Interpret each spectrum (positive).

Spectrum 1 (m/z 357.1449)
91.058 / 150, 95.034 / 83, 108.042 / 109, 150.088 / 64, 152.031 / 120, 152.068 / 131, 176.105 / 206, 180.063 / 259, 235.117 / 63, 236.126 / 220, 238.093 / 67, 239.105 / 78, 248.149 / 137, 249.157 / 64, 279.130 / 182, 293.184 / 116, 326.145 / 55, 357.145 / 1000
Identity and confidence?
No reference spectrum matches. Candidate ion formulas, none certain: C14H26N2NaO5S+ (82% of fragment height). RT 69 s.

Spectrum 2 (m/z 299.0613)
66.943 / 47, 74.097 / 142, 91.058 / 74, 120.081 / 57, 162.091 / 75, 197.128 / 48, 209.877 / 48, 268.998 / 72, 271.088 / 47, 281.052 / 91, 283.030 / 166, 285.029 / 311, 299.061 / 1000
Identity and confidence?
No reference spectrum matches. Formula: undetermined. Low-mass fragments fit 74.097 C4H12N+. RT 86 s.

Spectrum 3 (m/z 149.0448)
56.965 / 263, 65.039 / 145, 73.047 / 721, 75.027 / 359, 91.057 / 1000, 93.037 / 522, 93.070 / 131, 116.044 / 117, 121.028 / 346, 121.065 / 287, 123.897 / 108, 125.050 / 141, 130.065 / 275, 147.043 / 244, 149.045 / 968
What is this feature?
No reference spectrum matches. Formula: undetermined. RT 85 s.

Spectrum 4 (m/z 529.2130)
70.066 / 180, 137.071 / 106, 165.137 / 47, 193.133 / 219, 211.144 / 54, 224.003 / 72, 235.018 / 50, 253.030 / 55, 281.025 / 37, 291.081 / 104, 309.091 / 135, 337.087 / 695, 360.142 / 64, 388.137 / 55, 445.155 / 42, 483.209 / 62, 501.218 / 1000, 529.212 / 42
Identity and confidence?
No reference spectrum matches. Formula: undetermined. Neutral losses: CO to 501.218. Low-mass fragments fit 137.071 C7H9N2O+. RT 93 s.

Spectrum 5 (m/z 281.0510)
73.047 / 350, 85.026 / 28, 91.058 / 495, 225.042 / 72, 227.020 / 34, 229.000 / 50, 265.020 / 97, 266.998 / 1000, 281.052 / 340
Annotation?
Reads as siloxane background ion. RT 97 s.

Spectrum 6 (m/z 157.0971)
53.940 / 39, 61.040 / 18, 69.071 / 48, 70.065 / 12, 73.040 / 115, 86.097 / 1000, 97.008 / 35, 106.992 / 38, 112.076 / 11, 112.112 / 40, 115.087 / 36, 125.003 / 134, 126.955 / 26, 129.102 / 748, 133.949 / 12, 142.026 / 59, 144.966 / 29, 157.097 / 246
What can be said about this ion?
C7H13N2O2+; most likely C7H12N2O2 as [M+H]+. No structure assigned. RT 76 s.
Ranked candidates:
5-isobutylhydantoin, CC(C)CC1NC(=O)NC1=O as [M+H]+, p=0.14
5-butan-2-ylimidazolidine-2,4-dione, CCC(C)C1NC(=O)NC1=O as [M+H]+, p=0.05
CC(C)CC(NC(N)=O)C(=O)O as [M+H-H2O]+, p=0.04
something else, p=0.77
Peak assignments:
69.071 C5H9+
73.040 C2H5N2O+
86.097 C5H12N+
129.102 C6H13N2O+
157.097 C7H13N2O2+ precursor

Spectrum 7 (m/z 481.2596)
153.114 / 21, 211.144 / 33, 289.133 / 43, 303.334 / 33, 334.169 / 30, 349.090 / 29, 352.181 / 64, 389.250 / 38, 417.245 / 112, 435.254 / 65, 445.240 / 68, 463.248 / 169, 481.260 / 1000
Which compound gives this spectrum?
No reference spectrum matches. Formula: undetermined. Neutral losses: 2 H2O to 445.240, CH2O2 to 435.254, CH2O2 + H2O to 417.245. Low-mass fragments fit 153.114 C7H13N4+. RT 95 s.

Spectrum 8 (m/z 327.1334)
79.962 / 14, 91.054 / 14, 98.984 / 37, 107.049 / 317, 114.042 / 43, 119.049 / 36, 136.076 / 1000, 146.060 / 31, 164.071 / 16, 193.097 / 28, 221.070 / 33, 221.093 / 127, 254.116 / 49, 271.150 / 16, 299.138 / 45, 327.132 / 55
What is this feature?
[M+H]+ of C18H18N2O4; probably O=C1NC(Cc2ccc(O)cc2)C(=O)NC1Cc1ccc(O)cc1 or a near isomer. Class: Carboxylic acids and derivatives. RT 73 s.
Ranked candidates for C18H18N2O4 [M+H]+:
O=C1NC(Cc2ccc(O)cc2)C(=O)NC1Cc1ccc(O)cc1, p=0.78
something else, p=0.22
Peak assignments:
107.049 C7H7O+
136.076 C8H10NO+
221.093 C11H13N2O3+
299.138 C17H19N2O3+
327.132 C18H19N2O4+ precursor

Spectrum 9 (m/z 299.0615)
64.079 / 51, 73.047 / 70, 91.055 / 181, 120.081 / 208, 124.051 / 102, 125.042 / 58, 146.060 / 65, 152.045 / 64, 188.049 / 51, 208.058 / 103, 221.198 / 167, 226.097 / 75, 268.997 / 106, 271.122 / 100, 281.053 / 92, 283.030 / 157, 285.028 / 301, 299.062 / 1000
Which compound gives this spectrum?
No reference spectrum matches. Formula: undetermined. Neutral losses: H2O to 281.053. Low-mass fragments fit 152.045 C6H6N3O2+, 124.051 C5H6N3O+, 91.055 C7H7+. RT 91 s.

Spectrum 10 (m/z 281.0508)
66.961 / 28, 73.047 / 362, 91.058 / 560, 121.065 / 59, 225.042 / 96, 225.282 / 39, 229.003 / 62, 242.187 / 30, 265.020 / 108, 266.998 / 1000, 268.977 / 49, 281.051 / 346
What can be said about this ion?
Reads as siloxane background ion. RT 77 s.

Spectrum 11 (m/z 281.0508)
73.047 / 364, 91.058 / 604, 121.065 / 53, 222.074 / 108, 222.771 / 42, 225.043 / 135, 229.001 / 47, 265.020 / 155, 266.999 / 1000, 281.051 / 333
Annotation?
Reads as siloxane background ion. RT 91 s.

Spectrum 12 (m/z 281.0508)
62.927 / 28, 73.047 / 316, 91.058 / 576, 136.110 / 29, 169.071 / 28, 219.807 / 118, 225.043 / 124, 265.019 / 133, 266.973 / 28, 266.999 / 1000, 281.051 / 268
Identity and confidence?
Reads as siloxane background ion. RT 71 s.

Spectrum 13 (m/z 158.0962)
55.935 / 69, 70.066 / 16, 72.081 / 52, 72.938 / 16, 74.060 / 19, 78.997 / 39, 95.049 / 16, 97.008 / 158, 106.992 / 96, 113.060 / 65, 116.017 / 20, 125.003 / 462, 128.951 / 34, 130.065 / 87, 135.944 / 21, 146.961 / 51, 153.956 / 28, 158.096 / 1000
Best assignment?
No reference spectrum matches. Formula: undetermined. Neutral losses: C2H4 to 130.065. Low-mass fragments fit 130.065 C9H8N+. RT 95 s.

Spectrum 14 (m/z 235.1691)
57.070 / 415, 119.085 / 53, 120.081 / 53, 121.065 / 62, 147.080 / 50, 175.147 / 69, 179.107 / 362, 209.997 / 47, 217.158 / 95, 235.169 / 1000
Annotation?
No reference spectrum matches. Formula: undetermined. Neutral losses: H2O to 217.158, C4H8 to 179.107, C2H4O2 to 175.147. Low-mass fragments fit 121.065 C8H9O+. RT 81 s.

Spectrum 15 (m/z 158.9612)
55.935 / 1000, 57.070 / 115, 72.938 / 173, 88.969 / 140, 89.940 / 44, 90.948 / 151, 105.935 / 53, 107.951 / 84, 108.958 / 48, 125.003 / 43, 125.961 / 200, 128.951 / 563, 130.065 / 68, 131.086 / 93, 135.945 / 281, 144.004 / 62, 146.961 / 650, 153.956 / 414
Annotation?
Reads as inorganic or metal-containing ion. RT 83 s.

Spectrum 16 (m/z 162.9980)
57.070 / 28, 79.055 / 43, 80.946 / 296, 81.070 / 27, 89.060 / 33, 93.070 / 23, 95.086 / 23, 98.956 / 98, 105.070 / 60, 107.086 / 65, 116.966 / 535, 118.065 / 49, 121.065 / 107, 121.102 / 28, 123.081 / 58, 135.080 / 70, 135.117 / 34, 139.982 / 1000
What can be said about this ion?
Reads as inorganic or metal-containing ion. RT 88 s.

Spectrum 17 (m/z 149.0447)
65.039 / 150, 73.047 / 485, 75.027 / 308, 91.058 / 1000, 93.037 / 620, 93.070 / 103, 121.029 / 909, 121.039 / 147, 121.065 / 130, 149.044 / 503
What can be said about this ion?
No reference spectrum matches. Formula: undetermined. RT 96 s.

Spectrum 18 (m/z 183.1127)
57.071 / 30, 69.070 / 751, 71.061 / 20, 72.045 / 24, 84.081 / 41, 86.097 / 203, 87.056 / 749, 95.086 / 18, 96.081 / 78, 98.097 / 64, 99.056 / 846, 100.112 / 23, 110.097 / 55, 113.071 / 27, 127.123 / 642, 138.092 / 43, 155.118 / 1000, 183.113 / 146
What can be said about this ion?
Best ion formula, uncertain: C9H15N2O2+. RT 79 s.
Peak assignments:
69.070 C5H9+
84.081 C5H10N+
86.097 C5H12N+
87.056 C3H7N2O+
96.081 C6H10N+
98.097 C6H12N+
99.056 C4H7N2O+
110.097 C7H12N+
127.123 C7H15N2+
138.092 C8H12NO+
155.118 C8H15N2O+
183.113 C9H15N2O2+ precursor

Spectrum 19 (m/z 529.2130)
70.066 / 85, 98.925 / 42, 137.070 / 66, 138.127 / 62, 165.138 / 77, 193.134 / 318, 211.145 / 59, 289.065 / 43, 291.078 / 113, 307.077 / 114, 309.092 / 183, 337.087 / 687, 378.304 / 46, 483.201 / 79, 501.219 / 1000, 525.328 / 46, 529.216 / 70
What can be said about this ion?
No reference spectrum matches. Formula: undetermined. Neutral losses: CO to 501.219. Low-mass fragments fit 138.127 C9H16N+, 70.066 C4H8N+. RT 99 s.

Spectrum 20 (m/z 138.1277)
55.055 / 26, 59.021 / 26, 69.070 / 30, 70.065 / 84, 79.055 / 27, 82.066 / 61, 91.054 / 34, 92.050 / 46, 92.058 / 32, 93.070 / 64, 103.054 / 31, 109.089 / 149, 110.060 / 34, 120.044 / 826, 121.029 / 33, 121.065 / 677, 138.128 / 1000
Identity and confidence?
Ion formula C9H16N+; adduct and structure open. May be an in-source fragment. Some main peaks are unassigned, so the spectrum may be mixed. RT 93 s.

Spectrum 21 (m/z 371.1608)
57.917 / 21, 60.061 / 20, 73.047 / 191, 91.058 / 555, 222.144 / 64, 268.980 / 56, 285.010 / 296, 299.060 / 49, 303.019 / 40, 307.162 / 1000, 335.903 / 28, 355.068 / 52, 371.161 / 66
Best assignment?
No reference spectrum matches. Candidate ion formulas, none certain: C15H28N2NaO5S+ (46% of fragment height). RT 89 s.

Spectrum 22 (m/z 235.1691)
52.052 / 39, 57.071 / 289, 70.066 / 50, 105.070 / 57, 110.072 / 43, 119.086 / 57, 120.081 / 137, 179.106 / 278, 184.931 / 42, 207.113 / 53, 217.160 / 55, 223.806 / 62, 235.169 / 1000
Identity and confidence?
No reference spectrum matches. Formula: undetermined. Neutral losses: H2O to 217.160, C4H8 to 179.106. Low-mass fragments fit 119.086 C9H11+, 105.070 C8H9+. RT 75 s.

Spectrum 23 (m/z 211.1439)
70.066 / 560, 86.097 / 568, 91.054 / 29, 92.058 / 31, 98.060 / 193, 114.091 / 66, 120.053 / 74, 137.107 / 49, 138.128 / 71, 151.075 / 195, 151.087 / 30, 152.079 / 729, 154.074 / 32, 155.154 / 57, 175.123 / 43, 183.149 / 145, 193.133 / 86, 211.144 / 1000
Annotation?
[M+H]+ of C11H18N2O2; probably Cyclo(proline-leucine), CC(C)CC1NC(=O)C2CCCN2C1=O or a near isomer. RT 83 s.
Ranked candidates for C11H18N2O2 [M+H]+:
Cyclo(proline-leucine), CC(C)CC1NC(=O)C2CCCN2C1=O, p=0.80
something else, p=0.20
Peak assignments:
70.066 C4H8N+
86.097 C5H12N+
91.054 C7H7+
98.060 C5H8NO+
114.091 C6H12NO+
137.107 C8H13N2+
138.128 C9H16N+
151.075 C9H11O2+
151.087 C8H11N2O+
155.154 C9H19N2+
175.123 C11H15N2+
183.149 C10H19N2O+
193.133 C11H17N2O+
211.144 C11H19N2O2+ precursor

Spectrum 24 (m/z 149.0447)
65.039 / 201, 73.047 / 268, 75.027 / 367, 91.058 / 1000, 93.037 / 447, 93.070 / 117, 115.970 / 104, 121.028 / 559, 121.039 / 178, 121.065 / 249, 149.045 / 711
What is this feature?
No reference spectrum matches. Formula: undetermined. RT 74 s.

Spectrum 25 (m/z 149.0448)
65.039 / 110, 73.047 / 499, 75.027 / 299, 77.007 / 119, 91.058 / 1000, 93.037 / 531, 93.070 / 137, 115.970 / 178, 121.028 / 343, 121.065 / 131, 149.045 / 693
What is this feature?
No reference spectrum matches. Formula: undetermined. RT 91 s.

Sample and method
Sample origin: Streptomyces sp.
Instrument: Q Exactive HF
Data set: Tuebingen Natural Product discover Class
